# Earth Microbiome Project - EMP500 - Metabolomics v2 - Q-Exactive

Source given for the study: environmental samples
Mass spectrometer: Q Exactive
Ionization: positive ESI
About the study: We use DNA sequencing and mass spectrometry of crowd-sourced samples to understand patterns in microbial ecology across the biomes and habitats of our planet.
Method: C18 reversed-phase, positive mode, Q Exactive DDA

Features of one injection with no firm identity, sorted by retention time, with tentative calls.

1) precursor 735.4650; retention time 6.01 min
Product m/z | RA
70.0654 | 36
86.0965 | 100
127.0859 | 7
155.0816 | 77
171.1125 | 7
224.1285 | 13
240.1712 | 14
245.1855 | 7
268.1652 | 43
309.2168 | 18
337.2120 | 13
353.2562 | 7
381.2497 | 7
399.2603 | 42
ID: Best ion formula, uncertain: C37H63N6O9+. Estimated probability 0.52.
Fragment ions: m/z 399.2603 C19H35N4O5+; m/z 381.2497 C19H33N4O4+; m/z 337.2120 C18H29N2O4+; m/z 309.2168 C17H29N2O3+; m/z 268.1652 C13H22N3O3+; m/z 245.1855 C12H25N2O3+; m/z 240.1712 C12H22N3O2+; m/z 224.1285 C12H18NO3+; m/z 171.1125 C8H15N2O2+; m/z 155.0816 C7H11N2O2+; m/z 127.0859 C6H11N2O+; m/z 86.0965 C5H12N+; m/z 70.0654 C4H8N+

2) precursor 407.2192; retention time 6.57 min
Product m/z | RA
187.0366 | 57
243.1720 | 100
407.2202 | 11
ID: Best ion formula, uncertain: C24H32NaO4+. Estimated probability 0.89.
Fragment ions: m/z 407.2202 precursor; m/z 243.1720 C15H24NaO+; m/z 187.0366 C9H8NaO3+

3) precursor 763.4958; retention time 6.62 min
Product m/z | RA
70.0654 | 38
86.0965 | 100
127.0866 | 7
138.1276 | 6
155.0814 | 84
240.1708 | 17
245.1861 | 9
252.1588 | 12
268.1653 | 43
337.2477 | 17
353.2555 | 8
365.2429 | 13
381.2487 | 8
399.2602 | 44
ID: Low-mass fragments fit 155.0814 C7H11N2O2+, 138.1276 C9H16N+, 127.0866 C6H11N2O+, 86.0965 C5H12N+, 70.0654 C4H8N+. Often a marker: 86.0965 (leucine or isoleucine immonium), 70.0654 (proline immonium); isomers are possible. No confident formula. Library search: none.

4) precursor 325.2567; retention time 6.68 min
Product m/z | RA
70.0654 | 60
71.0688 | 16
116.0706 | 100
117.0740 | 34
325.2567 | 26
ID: Low-mass fragments fit 116.0706 C5H10NO2+, 70.0654 C4H8N+. Often a marker: 70.0654 (proline immonium); isomers are possible. No confident formula. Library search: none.

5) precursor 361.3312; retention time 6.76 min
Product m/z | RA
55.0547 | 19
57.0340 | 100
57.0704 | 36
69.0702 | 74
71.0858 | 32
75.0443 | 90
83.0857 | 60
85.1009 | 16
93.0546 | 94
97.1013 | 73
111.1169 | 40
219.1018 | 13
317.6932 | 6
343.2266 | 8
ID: Tentatively 3-(12-hydroxyoctadecoxy)propane-1,2-diol, CCCCCCC(O)CCCCCCCCCCCOCC(O)CO or a related isomer (C21H44O4, [M+H]+). Likely class: Glycerolipids. Estimated probability 0.52.
Fragment ions: m/z 111.1169 C8H15+; m/z 97.1013 C7H13+; m/z 93.0546 C3H9O3+; m/z 85.1009 C6H13+; m/z 83.0857 C6H11+; m/z 75.0443 C3H7O2+; m/z 71.0858 C5H11+; m/z 69.0702 C5H9+; m/z 57.0704 C4H9+; m/z 57.0340 C3H5O+; m/z 55.0547 C4H7+

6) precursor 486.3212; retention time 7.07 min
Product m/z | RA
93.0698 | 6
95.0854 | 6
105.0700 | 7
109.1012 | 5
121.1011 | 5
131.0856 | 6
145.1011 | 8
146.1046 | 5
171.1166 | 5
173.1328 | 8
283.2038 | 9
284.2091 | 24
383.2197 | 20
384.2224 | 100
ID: Low-mass fragments fit 173.1328 C13H17+, 171.1166 C13H15+, 145.1011 C11H13+, 131.0856 C10H11+, 121.1011 C9H13+, 109.1012 C8H13+, 105.0700 C8H9+, 95.0854 C7H11+, 93.0698 C7H9+. No confident formula. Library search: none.

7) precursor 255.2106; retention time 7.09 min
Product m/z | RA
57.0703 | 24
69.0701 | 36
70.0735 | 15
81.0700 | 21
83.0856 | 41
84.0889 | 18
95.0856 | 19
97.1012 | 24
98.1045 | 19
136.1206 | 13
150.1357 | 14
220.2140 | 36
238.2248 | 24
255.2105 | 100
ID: Best ion formula, uncertain: C19H27+. Estimated probability 0.84.
Chance of each structure for C19H30O2 [M+H-2H2O]+: androst-5-en-3beta,17beta-diol, CC12CCC(O)CC1=CCC1C2CCC2(C)C(O)CCC12 0.28; not listed 0.72
Fragment ions: m/z 255.2105 precursor; m/z 97.1012 C7H13+; m/z 95.0856 C7H11+; m/z 83.0856 C6H11+; m/z 81.0700 C6H9+; m/z 69.0701 C5H9+; m/z 57.0703 C4H9+

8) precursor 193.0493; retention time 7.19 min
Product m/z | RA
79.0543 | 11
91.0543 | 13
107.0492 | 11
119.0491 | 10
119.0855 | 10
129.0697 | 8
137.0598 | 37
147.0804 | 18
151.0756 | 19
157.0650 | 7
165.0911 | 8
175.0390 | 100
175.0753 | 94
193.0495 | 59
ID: Likely formula C10H8O4 ([M+H]+, ion C10H9O4+). Estimated probability 0.80.
Fragment ions: m/z 193.0495 precursor; m/z 175.0390 C10H7O3+ (loss of H2O); m/z 137.0598 C8H9O2+ (loss of C2O2); m/z 119.0491 C8H7O+ (loss of C2H2O3); m/z 107.0492 C7H7O+ (loss of C3H2O3); m/z 91.0543 C7H7+; m/z 79.0543 C6H7+

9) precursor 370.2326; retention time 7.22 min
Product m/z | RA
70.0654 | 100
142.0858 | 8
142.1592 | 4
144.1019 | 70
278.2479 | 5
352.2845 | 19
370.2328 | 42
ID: Low-mass fragments fit 144.1019 C7H14NO2+, 70.0654 C4H8N+. Often a marker: 70.0654 (proline immonium); isomers are possible. Ranked ion formulas (unconfirmed): C18H32N3O5+, score 0.12. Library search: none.

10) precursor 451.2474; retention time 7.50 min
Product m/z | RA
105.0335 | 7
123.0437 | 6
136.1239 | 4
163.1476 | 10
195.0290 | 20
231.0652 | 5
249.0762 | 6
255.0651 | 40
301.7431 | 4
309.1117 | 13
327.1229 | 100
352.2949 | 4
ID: Likely formula C28H34O5 ([M+H]+, ion C28H35O5+). Likely class: Benzene and substituted derivatives. Estimated probability 0.75.
Fragment ions: m/z 327.1229 C19H19O5+; m/z 309.1117 C19H17O4+; m/z 255.0651 C15H11O4+; m/z 249.0762 C13H13O5+; m/z 231.0652 C13H11O4+; m/z 195.0290 C9H7O5+; m/z 163.1476 C12H19+; m/z 123.0437 C7H7O2+; m/z 105.0335 C7H5O+

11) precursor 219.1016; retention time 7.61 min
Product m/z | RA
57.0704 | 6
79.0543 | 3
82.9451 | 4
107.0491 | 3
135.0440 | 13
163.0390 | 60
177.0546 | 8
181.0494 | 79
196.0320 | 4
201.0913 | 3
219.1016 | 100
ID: The ion is C13H15O3+. Estimated probability 1.00.
Fragment ions: m/z 219.1016 precursor; m/z 177.0546 C10H9O3+ (loss of C3H6); m/z 163.0390 C9H7O3+ (loss of C4H8); m/z 135.0440 C8H7O2+ (loss of C5H8O); m/z 57.0704 C4H9+

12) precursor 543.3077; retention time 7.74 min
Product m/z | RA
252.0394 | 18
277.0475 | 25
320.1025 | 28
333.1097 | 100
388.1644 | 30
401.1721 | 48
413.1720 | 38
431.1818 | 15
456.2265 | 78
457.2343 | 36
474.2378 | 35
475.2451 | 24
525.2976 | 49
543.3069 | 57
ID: Neutral losses: H2O to 525.2976, C5H8 to 475.2451. Ranked ion formulas (unconfirmed): C28H48O8P+, score 0.75; C33H44NaO5+, score 0.16. If C28H48O8P+: peaks explained: 525.2976 C28H46O7P+, 475.2451 C23H40O8P+, 457.2343 C23H38O7P+, 431.1818 C20H32O8P+, 413.1720 C20H30O7P+, 401.1721 C19H30O7P+, 333.1097 C14H22O7P+, 277.0475 C10H14O7P+. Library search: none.

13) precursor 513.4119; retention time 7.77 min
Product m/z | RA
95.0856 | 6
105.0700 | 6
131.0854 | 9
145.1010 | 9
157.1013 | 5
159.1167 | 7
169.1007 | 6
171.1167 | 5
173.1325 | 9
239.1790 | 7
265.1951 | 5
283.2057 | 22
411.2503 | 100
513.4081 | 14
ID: Low-mass fragments fit 173.1325 C13H17+, 171.1167 C13H15+, 169.1007 C13H13+, 159.1167 C12H15+, 157.1013 C12H13+, 145.1010 C11H13+, 131.0854 C10H11+, 105.0700 C8H9+, 95.0856 C7H11+. No confident formula. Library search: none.

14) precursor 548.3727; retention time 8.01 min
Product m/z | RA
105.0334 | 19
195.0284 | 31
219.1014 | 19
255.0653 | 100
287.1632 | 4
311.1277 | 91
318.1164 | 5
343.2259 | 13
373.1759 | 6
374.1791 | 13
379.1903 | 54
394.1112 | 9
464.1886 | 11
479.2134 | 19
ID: Ranked ion formulas (unconfirmed): C35H50NO4+, score 0.24. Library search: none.

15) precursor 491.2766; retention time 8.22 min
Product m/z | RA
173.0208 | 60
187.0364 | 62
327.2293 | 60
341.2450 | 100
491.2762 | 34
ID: Best ion formula, uncertain: C29H40NaO5+. Another ion of the same compound would help confirm this. Estimated probability 0.76.
Fragment ions: m/z 491.2762 precursor; m/z 341.2450 C21H34NaO2+; m/z 327.2293 C20H32NaO2+; m/z 187.0364 C9H8NaO3+; m/z 173.0208 C8H6NaO3+

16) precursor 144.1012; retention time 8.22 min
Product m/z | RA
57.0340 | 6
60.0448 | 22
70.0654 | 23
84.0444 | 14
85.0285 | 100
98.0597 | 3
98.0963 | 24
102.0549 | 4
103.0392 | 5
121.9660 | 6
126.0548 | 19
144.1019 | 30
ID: Neutral losses: CH2O2 to 98.0963, C3H9N to 85.0285. Low-mass fragments fit 98.0963 C6H12N+, 85.0285 C4H5O2+, 84.0444 C4H6NO+, 70.0654 C4H8N+, 60.0448 C2H6NO+, 57.0340 C3H5O+. Often a marker: 70.0654 (proline immonium); isomers are possible. No confident formula. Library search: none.

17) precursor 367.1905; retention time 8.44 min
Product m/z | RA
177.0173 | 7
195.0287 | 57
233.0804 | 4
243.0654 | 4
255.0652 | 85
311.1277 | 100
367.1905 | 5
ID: Tentatively Clusiaphenone B, CC(C)=CCc1c(O)c(CC=C(C)C)c(O)c(C(=O)c2ccccc2)c1O or a related isomer (C23H26O4, [M+H]+). Likely class: Benzene and substituted derivatives. Estimated probability 0.50.
Chance of each structure for C23H26O4 [M+H]+: Clusiaphenone B, CC(C)=CCc1c(O)c(CC=C(C)C)c(O)c(C(=O)c2ccccc2)c1O 0.27; not listed 0.73
Fragment ions: m/z 367.1905 precursor; m/z 311.1277 C19H19O4+ (loss of C4H8); m/z 255.0652 C15H11O4+; m/z 177.0173 C9H5O4+

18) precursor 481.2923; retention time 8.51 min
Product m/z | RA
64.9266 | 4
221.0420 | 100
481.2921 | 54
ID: Best ion formula, uncertain: C28H42NaO5+. Another ion of the same compound would help confirm this. Estimated probability 0.54.
Fragment ions: m/z 481.2921 precursor; m/z 221.0420 C9H10NaO5+

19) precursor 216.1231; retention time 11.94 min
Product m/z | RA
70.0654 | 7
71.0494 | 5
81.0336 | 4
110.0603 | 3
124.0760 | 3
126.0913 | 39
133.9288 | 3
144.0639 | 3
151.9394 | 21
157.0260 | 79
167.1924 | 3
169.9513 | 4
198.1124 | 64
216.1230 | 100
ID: The ion is C10H18NO4+. Estimated probability 1.00.
Fragment ions: m/z 216.1230 precursor; m/z 198.1124 C10H16NO3+ (loss of H2O); m/z 126.0913 C7H12NO+ (loss of C3H6O3); m/z 81.0336 C5H5O+; m/z 71.0494 C4H7O+; m/z 70.0654 C4H8N+

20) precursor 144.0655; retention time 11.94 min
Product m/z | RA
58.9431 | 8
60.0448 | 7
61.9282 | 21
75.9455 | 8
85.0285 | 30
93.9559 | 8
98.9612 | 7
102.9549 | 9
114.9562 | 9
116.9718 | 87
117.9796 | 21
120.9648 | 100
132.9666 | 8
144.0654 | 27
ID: The ion is C6H10NO3+. Another ion of the same compound would help confirm this. Some main peaks are unassigned, so the spectrum may be mixed.

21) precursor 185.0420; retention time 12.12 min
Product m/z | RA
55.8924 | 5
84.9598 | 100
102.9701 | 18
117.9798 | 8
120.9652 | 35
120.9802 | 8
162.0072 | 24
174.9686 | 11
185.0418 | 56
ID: Best ion formula, uncertain: C6H10NaO5+. Another ion of the same compound would help confirm this. Some main peaks are unassigned, so the spectrum may be mixed.

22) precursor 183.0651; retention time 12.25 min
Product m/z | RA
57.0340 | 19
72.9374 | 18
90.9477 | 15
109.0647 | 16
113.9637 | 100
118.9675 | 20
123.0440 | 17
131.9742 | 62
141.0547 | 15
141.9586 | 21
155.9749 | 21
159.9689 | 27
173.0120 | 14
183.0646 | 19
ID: Likely formula C9H10O4 ([M+H]+, ion C9H11O4+). Some main peaks are unassigned, so the spectrum may be mixed.
